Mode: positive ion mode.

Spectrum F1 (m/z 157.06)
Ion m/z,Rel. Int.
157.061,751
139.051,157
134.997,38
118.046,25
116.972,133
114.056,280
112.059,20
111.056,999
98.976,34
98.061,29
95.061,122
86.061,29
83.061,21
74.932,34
Fragments with one fitting formula: 139.051 C6H7N2O2+, 114.056 C5H8NO2+, 111.056 C5H7N2O+, 95.061 C5H7N2+. No formula scored well. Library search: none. Retention time: 11.0 min.

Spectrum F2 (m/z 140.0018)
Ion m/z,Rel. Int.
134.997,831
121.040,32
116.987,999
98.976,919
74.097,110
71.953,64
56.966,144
Reads as inorganic or metal-containing ion. Retention time: 11.1 min.

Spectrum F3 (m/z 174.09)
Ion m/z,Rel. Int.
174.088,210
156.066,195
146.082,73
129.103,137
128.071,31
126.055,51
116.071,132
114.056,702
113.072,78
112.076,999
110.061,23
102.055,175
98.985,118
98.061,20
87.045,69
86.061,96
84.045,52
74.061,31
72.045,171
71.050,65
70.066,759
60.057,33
Fragments with one fitting formula: 112.076 C6H10NO+, 87.045 C4H7O2+, 86.061 C4H8NO+, 84.045 C4H6NO+, 72.045 C3H6NO+, 71.050 C4H7O+, 70.066 C4H8N+. No formula scored well. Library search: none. Retention time: 11.1 min.

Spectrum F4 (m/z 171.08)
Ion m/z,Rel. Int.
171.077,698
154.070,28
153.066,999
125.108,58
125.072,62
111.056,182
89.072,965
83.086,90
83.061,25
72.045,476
Fragments with one fitting formula: 83.086 C6H11+. No formula scored well. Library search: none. Retention time: 11.1 min.

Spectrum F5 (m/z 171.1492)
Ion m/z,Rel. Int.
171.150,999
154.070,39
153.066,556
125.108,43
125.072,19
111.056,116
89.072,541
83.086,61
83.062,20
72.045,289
Fragments with one fitting formula: 125.108 C7H13N2+, 89.072 C3H9N2O+, 83.086 C6H11+, 72.045 C3H6NO+. No formula scored well. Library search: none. Retention time: 11.1 min.

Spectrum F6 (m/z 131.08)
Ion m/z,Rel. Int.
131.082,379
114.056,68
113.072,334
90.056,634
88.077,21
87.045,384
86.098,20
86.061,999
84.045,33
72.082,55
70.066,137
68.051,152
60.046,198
No formula scored well. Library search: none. Retention time: 11.1 min.

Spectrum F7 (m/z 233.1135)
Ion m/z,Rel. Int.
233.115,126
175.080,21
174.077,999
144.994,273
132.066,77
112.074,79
Fragments with one fitting formula: 132.066 C5H10NO3+. No formula scored well. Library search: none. Retention time: 11.1 min.

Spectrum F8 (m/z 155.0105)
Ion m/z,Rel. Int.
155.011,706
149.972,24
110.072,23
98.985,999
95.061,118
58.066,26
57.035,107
Fragments with one fitting formula: 57.035 C3H5O+. No formula scored well. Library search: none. Retention time: 11.1 min.

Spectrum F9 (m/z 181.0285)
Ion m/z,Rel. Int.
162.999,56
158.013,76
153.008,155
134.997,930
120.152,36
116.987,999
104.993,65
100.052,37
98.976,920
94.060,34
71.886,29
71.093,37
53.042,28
Probably not a sample metabolite as such: calcium adduct ion, CaC6H9N2O2+. Retention time: 11.2 min.

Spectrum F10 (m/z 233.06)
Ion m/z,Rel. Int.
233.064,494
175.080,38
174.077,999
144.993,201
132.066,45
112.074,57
No formula scored well. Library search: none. Retention time: 11.2 min.

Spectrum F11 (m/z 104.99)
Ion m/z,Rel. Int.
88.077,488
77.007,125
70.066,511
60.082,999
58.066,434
No formula scored well. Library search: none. Retention time: 11.2 min.

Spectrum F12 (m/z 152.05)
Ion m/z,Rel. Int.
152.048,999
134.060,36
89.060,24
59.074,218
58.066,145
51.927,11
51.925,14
Fragments with one fitting formula: 89.060 C4H9O2+, 58.066 C3H8N+. No formula scored well. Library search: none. Retention time: 11.2 min.

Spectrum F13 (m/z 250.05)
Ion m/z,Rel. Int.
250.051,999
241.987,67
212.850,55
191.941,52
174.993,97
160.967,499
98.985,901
Reads as inorganic or metal-containing ion. Retention time: 11.2 min.

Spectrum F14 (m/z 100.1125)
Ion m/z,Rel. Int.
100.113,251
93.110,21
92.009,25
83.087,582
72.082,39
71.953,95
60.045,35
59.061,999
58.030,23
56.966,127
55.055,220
Fragments with one fitting formula: 83.087 C6H11+, 55.055 C4H7+. No formula scored well. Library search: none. Retention time: 11.2 min.

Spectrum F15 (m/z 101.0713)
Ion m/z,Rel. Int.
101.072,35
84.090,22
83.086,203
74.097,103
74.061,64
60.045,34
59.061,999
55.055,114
Fragments with one fitting formula: 74.061 C3H8NO+, 59.061 C2H7N2+, 55.055 C4H7+. No formula scored well. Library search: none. Retention time: 11.2 min.

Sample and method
Source: Caulobacter_sp
Instrument: Q Exactive
Preparation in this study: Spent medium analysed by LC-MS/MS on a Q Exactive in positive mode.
Method: Q Exactive, positive mode, LC-MS/MS
Material: spent medium
Strain: URHA0033
Treatment: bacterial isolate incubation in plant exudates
Study: Avena isolates exudates uptake
